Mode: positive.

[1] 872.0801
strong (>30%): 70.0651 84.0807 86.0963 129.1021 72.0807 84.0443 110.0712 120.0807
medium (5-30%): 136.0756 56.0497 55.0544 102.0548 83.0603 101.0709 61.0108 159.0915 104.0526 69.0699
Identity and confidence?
Low-mass fragments fit 159.0915 C10H11N2+, 136.0756 C8H10NO+, 110.0712 C5H8N3+, 102.0548 C4H8NO2+, 101.0709 C4H9N2O+, 86.0963 C5H12N+, 84.0807 C5H10N+, 84.0443 C4H6NO+, 83.0603 C4H7N2+, 72.0807 C4H10N+, 70.0651 C4H8N+, 69.0699 C5H9+, 56.0497 C3H6N+, 55.0544 C4H7+. Possible markers: 136.0756 (tyrosine immonium), 110.0712 (histidine immonium), 86.0963 (leucine or isoleucine immonium). Formula: undetermined. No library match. RT = 5.0 min

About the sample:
Source: Mus musculus
Acquired on: Q Exactive
Preparation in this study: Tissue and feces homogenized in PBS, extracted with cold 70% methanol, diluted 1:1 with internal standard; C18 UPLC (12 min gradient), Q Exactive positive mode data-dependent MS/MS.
Material: liver
Extract: 70% methanol
Project: BAAT knockout mouse metabolome
MassIVE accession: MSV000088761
